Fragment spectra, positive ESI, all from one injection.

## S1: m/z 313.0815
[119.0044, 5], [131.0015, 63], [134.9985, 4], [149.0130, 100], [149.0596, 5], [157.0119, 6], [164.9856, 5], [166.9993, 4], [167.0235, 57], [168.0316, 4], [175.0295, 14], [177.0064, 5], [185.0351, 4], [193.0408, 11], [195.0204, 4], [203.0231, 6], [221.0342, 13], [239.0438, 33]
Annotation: Likely metal adduct ion. Estimated probability 0.83. Retention 0.0 min.

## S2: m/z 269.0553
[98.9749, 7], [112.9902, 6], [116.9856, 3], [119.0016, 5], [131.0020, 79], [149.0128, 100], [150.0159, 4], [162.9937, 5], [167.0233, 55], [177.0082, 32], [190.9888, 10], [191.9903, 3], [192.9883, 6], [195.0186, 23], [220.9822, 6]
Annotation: Likely metal adduct ion. Estimated probability 0.70. Retention 0.2 min.

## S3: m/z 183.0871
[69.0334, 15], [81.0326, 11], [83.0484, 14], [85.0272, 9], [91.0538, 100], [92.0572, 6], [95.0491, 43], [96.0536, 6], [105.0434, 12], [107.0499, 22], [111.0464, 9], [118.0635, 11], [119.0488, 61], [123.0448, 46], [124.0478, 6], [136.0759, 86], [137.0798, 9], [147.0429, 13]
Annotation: The ion is C6H15O6+. Much of the strong signal is not assigned to this ion. Retention 0.3 min.

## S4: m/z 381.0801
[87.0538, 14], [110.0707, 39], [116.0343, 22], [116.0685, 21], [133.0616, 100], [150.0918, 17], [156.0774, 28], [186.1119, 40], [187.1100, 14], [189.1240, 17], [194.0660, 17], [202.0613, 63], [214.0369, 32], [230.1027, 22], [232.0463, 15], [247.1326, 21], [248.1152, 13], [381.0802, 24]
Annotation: Low-mass fragments fit 150.0918 C9H12NO+, 116.0343 C4H6NO3+. Formula: undetermined. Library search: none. Retention 0.3 min.

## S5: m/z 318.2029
[72.0798, 15], [74.0594, 7] <C3H8NO+>, [84.0448, 7] <C4H6NO+>, [86.0957, 100] <C5H12N+>, [116.0706, 21] <C5H10NO2+>, [120.0798, 11], [128.1081, 10] <C7H14NO+>, [130.0864, 13] <C6H12NO2+>, [132.0814, 8] <C9H10N+>, [143.1182, 23] <C7H15N2O+>, [155.1168, 5], [166.0870, 6] <C9H12NO2+>, [173.1293, 28] <C8H17N2O2+>, [185.1658, 26] <C10H21N2O+>, [200.1299, 17], [205.1191, 9] <C8H17N2O4+>, [213.1598, 6] <C11H21N2O2+>, [217.1199, 6]
Annotation: Best ion formula, uncertain: C14H28N3O5+. Estimated probability 0.56. Retention 0.5 min.
Ranked candidates for C14H27N3O5 [M+H]+: Leu-Val-Ser, CC(C)CC(N)C(=O)NC(C(=O)NC(CO)C(=O)O)C(C)C (10%); Leu-Ser-Val, CC(C)CC(N)C(=O)NC(CO)C(=O)NC(C(=O)O)C(C)C (8%); Val-Ile-Ser, CCC(C)C(NC(=O)C(N)C(C)C)C(=O)NC(CO)C(=O)O (7%); Ser-Ile-Val, CCC(C)C(NC(=O)C(N)CO)C(=O)NC(C(=O)O)C(C)C (6%); Ser-Leu-Val, CC(C)CC(NC(=O)C(N)CO)C(=O)NC(C(=O)O)C(C)C (6%); none of these (63%)

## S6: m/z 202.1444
[82.0635, 18], [84.0443, 8] <C4H6NO+>, [86.0965, 20] <C5H12N+>, [87.0664, 8], [96.0815, 8] <C6H10N+>, [100.0742, 16], [114.0900, 7], [126.0920, 12] <C7H12NO+ loss of C3H8O2>, [128.1438, 6] <C8H18N+ loss of C2H2O3>, [131.0016, 5], [132.1031, 7], [138.1279, 11] <C9H16N+ loss of CH2O2 + H2O>, [146.9961, 7], [149.0116, 9], [154.0885, 7], [156.1390, 100] <C9H18NO+ loss of CH2O2>, [157.1430, 10], [164.9872, 6]
Annotation: Ion C10H20NO3+, likely [M+H]+ of C10H19NO3; structure open. Class: Carboxylic acids and derivatives. This scan alone may not settle the call. Estimated probability 0.92. Retention 0.6 min.
Ranked candidates for C10H19NO3 [M+H]+: CC(=O)C(C)NC(CC(C)C)C(=O)O (in silico) (8%); 4-methyl-2-(2-oxobutylamino)pentanoic acid, CCC(=O)CNC(CC(C)C)C(=O)O (3%); none of these (89%)

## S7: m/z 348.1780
[86.0962, 24] <C5H12N+>, [141.1026, 12] <C7H13N2O+>, [150.0911, 9] <C9H12NO+>, [156.1031, 19], [164.9850, 12], [168.1029, 14] <C9H14NO2+>, [183.1127, 6] <C9H15N2O2+>, [184.0987, 5], [185.0439, 6] <C8H9O5+>, [186.1131, 100] <C9H16NO3+>, [187.1160, 11], [191.0011, 4], [201.1243, 58] <C9H17N2O3+>, [202.1282, 4], [204.1241, 17] <C9H18NO4+>, [215.1417, 4], [293.1508, 6], [295.1633, 5]
Annotation: Ion C14H26N3O7+, likely [M+H]+ of C14H25N3O7; structure open. Class: Polypeptides. Estimated probability 0.87. Retention 0.7 min.

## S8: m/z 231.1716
[69.0684, 9], [70.0645, 16] <C4H8N+>, [72.0809, 3], [74.0598, 4], [86.0962, 100] <C5H12N+>, [116.0694, 13], [120.0449, 3]
Annotation: [M+H]+ of C11H22N2O3; a weak lead is H-Ile-Val-OH, CCC(C)C(N)C(=O)NC(C(=O)O)C(C)C or something close to it. Class: Carboxylic acids and derivatives. This scan alone may not settle the call. Estimated probability 0.55. Retention 0.7 min.
Ranked candidates for C11H22N2O3 [M+H]+: H-Ile-Val-OH, CCC(C)C(N)C(=O)NC(C(=O)O)C(C)C (10%); Leucylvaline, CC(C)CC(N)C(=O)NC(C(=O)O)C(C)C (8%); none of these (82%)

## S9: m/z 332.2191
[72.0816, 12] <C4H10N+>, [84.0440, 7] <C4H6NO+>, [86.0956, 100] <C5H12N+>, [116.0709, 13] <C5H10NO2+>, [122.0600, 8] <C7H8NO+>, [130.0506, 10] <C5H8NO3+>, [132.1017, 9] <C6H14NO2+>, [142.1047, 9], [149.0114, 6], [149.0628, 15], [158.0820, 13] <C7H12NO3+>, [183.1151, 9], [185.1656, 66] <C10H21N2O+>, [186.1705, 6], [187.1086, 10] <C8H15N2O3+>, [201.1231, 7] <C9H17N2O3+>, [219.1352, 9], [233.1586, 8]
Annotation: Ion C15H30N3O5+, likely [M+H]+ of C15H29N3O5; structure open. Estimated probability 0.76. Retention 0.8 min.
Ranked candidates for C15H29N3O5 [M+H]+: Leu-Ser-Ile, CCC(C)C(NC(=O)C(CO)NC(=O)C(N)CC(C)C)C(=O)O (7%); Leu-Val-Thr, CC(C)CC(N)C(=O)NC(C(=O)NC(C(=O)O)C(C)O)C(C)C (7%); Ile-Ser-Ile, CCC(C)C(N)C(=O)NC(CO)C(=O)NC(C(=O)O)C(C)CC (5%); Ile-Val-Thr, CCC(C)C(N)C(=O)NC(C(=O)NC(C(=O)O)C(C)O)C(C)C (3%); none of these (78%)

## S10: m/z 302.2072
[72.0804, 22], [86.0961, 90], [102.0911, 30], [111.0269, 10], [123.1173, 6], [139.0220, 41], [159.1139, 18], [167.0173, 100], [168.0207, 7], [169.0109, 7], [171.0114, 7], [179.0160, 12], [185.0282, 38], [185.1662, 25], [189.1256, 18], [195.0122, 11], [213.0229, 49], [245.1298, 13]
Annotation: Best ion formula, uncertain: C14H28N3O4+. This scan alone may not settle the call. Much of the strong signal is not assigned to this ion. Retention 0.8 min.

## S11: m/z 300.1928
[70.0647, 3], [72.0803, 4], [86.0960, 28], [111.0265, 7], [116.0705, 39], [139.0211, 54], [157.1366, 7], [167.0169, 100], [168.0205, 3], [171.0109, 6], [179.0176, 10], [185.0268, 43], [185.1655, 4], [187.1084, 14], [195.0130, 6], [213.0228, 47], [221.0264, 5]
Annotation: The ion is C14H26N3O4+. This scan alone may not settle the call. Much of the strong signal is not assigned to this ion. Retention 0.9 min.

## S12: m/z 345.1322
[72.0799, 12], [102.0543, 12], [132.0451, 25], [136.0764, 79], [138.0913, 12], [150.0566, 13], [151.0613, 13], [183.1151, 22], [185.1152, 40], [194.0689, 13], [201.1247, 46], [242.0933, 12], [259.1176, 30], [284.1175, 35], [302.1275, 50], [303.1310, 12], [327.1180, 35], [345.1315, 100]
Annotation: Low-mass fragments fit 151.0613 C6H7N4O+, 138.0913 C8H12NO+, 136.0764 C8H10NO+. Formula: undetermined. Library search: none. Retention 0.9 min.

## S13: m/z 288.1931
[72.0804, 34] <C4H10N+>, [84.0812, 5] <C5H10N+>, [86.0984, 4], [116.0702, 7] <C5H10NO2+>, [118.0859, 8] <C5H12NO2+>, [129.1012, 4], [131.0036, 6], [135.0435, 3], [143.1188, 100] <C7H15N2O+>, [144.1206, 7], [145.0314, 7], [149.0123, 10], [158.1178, 7] <C8H16NO2+>, [163.0402, 9], [164.9859, 4], [171.1135, 7] <C8H15N2O2+>, [217.1551, 5] <C10H21N2O3+ loss of C3H5NO>
Annotation: [M+H]+ of C13H25N3O4; a weak lead is Ala-Val-Val, CC(N)C(=O)NC(C(=O)NC(C(=O)O)C(C)C)C(C)C or something close to it. Estimated probability 0.59. Retention 0.9 min.
Ranked candidates for C13H25N3O4 [M+H]+: Ala-Val-Val, CC(N)C(=O)NC(C(=O)NC(C(=O)O)C(C)C)C(C)C (59%); none of these (41%)

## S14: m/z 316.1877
[70.0640, 11], [72.0798, 10], [84.0445, 6] <C4H6NO+>, [86.0963, 22] <C5H12N+>, [116.0705, 100] <C5H10NO2+>, [117.0729, 8], [123.0441, 10] <C7H7O2+>, [128.1084, 13], [140.0699, 7] <C7H10NO2+>, [144.0725, 6], [147.0474, 15], [149.0131, 12], [150.0148, 7], [155.1185, 7] <C8H15N2O+>, [165.0567, 23] <C12H7N+•>, [173.1283, 62] <C8H17N2O2+>, [185.0961, 7] <C13H13O+>, [203.1045, 39]
Annotation: [M+H]+ of C14H25N3O5; a weak lead is Leu-Ser-Pro, CC(C)CC(N)C(=O)NC(CO)C(=O)N1CCCC1C(=O)O or something close to it. Estimated probability 0.52. Retention 1.0 min.
Ranked candidates for C14H25N3O5 [M+H]+: Leu-Ser-Pro, CC(C)CC(N)C(=O)NC(CO)C(=O)N1CCCC1C(=O)O (24%); Ile-Ser-Pro, CCC(C)C(N)C(=O)NC(CO)C(=O)N1CCCC1C(=O)O (9%); none of these (67%)

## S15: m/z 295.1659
[86.0956, 100] <C5H12N+>, [119.0485, 8] <C8H7O+>, [120.0803, 14] <C8H10N+>, [123.0448, 9] <C7H7O2+>, [131.0012, 23], [136.0763, 41] <C8H10NO+>, [147.0422, 15], [149.0127, 30], [164.9851, 7], [165.0551, 21] <C9H9O3+>, [166.0579, 11], [167.0238, 18], [177.0095, 15], [182.0827, 10], [193.0394, 8], [195.0174, 7], [221.0326, 8], [248.1306, 10]
Annotation: [M+H]+ of C15H22N2O4; a weak lead is H-Leu-Tyr-OH, CC(C)CC(N)C(=O)NC(Cc1ccc(O)cc1)C(=O)O or something close to it. Estimated probability 0.51. Retention 1.0 min.
Ranked candidates for C15H22N2O4 [M+H]+: H-Leu-Tyr-OH, CC(C)CC(N)C(=O)NC(Cc1ccc(O)cc1)C(=O)O (31%); Ile-Tyr, CCC(C)C(N)C(=O)NC(Cc1ccc(O)cc1)C(=O)O (17%); H-Tyr-Leu-OH, CC(C)CC(NC(=O)C(N)Cc1ccc(O)cc1)C(=O)O (3%); none of these (49%)

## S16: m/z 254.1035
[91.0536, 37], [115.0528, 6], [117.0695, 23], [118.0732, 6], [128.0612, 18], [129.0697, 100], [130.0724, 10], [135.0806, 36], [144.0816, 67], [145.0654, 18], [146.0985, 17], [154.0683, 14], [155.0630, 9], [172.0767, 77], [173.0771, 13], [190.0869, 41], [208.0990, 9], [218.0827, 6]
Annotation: Mass differences fit CH2O2 + H2O to 190.0869. Low-mass fragments fit 135.0806 C9H11O+, 129.0697 C10H9+, 117.0695 C9H9+. Formula: undetermined. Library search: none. Retention 1.0 min.

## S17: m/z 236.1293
[72.9359, 4], [79.0527, 4], [91.0542, 7] <C7H7+>, [103.0525, 10], [105.0690, 4], [116.9625, 7], [118.0649, 17] <C8H8N+>, [119.0731, 100] <C8H9N+•>, [120.0798, 22], [129.0709, 5] <C10H9+>, [131.0018, 5], [132.0812, 4], [134.9743, 7], [157.0900, 8], [164.9845, 27], [172.1128, 23] <C12H14N+ loss of CH2O2 + H2O>, [190.1240, 60], [191.1245, 7]
Annotation: Ion C13H18NO3+, likely [M+H]+ of C13H17NO3; structure open. This scan alone may not settle the call. Estimated probability 0.93. Retention 1.0 min.
Ranked candidates for C13H17NO3 [M+H]+: CC(=O)C(C)NC(Cc1ccccc1)C(=O)O (in silico) (17%); none of these (83%)

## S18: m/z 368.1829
[72.0788, 8], [103.0561, 4], [110.0707, 18] <C5H8N3+>, [114.0917, 8] <C6H12NO+>, [120.0812, 12] <C8H10N+>, [136.0764, 9] <C8H10NO+>, [144.0831, 4], [156.0825, 5], [159.1131, 100] <C7H15N2O2+>, [160.1159, 5], [165.0561, 13], [166.0869, 4] <C9H12NO2+>, [176.1086, 5], [178.1352, 16] <C12H18O+•>, [182.0617, 4], [182.0818, 14] <C9H12NO3+>, [188.0685, 6], [223.1560, 27] <C13H21NO2+•>
Annotation: Ion C17H26N3O6+, likely [M+H]+ of C17H25N3O6; structure open. Estimated probability 0.79. Retention 1.1 min.
Ranked candidates for C17H25N3O6 [M+H]+: Ser-Val-Tyr, CC(C)C(NC(=O)C(N)CO)C(=O)NC(Cc1ccc(O)cc1)C(=O)O (20%); Val-Ser-Tyr, CC(C)C(N)C(=O)NC(CO)C(=O)NC(Cc1ccc(O)cc1)C(=O)O (9%); none of these (71%)

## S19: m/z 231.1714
[70.0639, 22], [72.0802, 100] <C4H10N+>, [73.0828, 5], [86.0956, 60] <C5H12N+>, [87.1020, 5], [90.9482, 4], [95.0489, 11] <C6H7O+>, [105.0435, 5], [116.0708, 65] <C5H10NO2+>, [116.9615, 6], [117.0725, 4], [121.0270, 15], [125.0211, 9], [132.1029, 9] <C6H14NO2+ loss of C5H9NO>, [135.0227, 6], [139.0389, 16], [139.0854, 4], [142.9843, 4]
Annotation: Best ion formula, uncertain: C11H23N2O3+. The call may need more than this one scan. Estimated probability 0.78. Retention 1.2 min.

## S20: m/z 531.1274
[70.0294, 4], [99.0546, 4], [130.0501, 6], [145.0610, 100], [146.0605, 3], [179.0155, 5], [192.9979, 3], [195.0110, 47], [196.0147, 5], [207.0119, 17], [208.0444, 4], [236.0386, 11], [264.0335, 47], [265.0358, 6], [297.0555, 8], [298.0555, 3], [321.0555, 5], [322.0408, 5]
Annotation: Low-mass fragments fit 145.0610 C5H9N2O3+, 130.0501 C5H8NO3+. Formula: undetermined. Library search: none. Retention 1.3 min.

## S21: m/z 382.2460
[83.0597, 5] <C4H7N2+>, [86.0947, 7], [110.0712, 100] <C5H8N3+>, [111.0756, 6], [120.0820, 5], [126.0546, 5] <C6H8NO2+>, [131.0005, 5], [136.0765, 7] <C8H10NO+>, [144.0645, 8], [147.0438, 6] <C9H7O2+>, [177.0079, 5], [178.1341, 48] <C10H16N3+>, [206.1312, 5], [213.1254, 9], [223.1568, 80] <C13H21NO2+•>, [224.1561, 11], [251.1496, 18] <C12H19N4O2+>, [382.2438, 5] <C18H32N5O4+ (precursor)>
Annotation: [M+H]+ of C18H31N5O4; a weak lead is CCC(C)C(NC(=O)C(NC(=O)C(N)Cc1cnc[nH]1)C(C)CC)C(=O)O or something close to it. Estimated probability 0.52. Retention 1.4 min.
Ranked candidates for C18H31N5O4 [M+H]+: CC(C)CC(NC(=O)C(CC(C)C)NC(=O)C(N)Cc1cnc[nH]1)C(=O)O (16%); CCC(C)C(NC(=O)C(CC(C)C)NC(=O)C(N)Cc1cnc[nH]1)C(=O)O (8%); CCC(C)C(NC(=O)C(NC(=O)C(N)Cc1cnc[nH]1)C(C)CC)C(=O)O (8%); CCC(C)C(NC(=O)C(N)Cc1cnc[nH]1)C(=O)NC(CC(C)C)C(=O)O (6%); none of these (62%)

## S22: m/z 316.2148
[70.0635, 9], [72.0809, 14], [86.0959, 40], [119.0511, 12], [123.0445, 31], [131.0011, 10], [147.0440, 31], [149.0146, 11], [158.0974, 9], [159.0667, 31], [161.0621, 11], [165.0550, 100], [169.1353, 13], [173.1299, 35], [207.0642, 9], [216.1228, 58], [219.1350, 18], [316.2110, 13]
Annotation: Low-mass fragments fit 159.0667 C8H7N4+, 86.0959 C5H12N+, 72.0809 C4H10N+. Formula: undetermined. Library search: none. Retention 1.5 min.

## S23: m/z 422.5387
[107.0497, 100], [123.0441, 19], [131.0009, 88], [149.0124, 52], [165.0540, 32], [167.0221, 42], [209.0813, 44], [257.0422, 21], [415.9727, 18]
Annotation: Low-mass fragments fit 123.0441 C7H7O2+, 107.0497 C7H7O+. Formula: undetermined. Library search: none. Retention 1.5 min.

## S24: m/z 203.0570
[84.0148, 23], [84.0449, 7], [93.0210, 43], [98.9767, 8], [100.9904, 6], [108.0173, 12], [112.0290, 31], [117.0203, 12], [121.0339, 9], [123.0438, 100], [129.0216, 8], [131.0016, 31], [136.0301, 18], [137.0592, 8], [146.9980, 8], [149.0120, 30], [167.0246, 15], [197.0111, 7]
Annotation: Low-mass fragments fit 123.0438 C7H7O2+, 84.0449 C4H6NO+. Formula: undetermined. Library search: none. Retention 1.5 min.

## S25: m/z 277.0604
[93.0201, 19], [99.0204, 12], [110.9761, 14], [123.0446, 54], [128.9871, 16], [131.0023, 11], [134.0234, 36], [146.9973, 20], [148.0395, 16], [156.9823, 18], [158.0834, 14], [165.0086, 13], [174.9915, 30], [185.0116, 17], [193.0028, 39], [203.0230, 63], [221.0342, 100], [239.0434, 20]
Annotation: Likely metal adduct ion. Estimated probability 0.82. Retention 1.5 min.

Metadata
Sample origin: Malus domestica
Mass spectrometer: maXis
Study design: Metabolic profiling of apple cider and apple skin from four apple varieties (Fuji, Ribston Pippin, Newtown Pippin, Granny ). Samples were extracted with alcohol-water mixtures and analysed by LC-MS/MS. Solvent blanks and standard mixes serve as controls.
Extract: ethanol-water (9:1)
Method: maXis Impact HD, C18, positive
Material: apple cider
Strain: Granny
Repository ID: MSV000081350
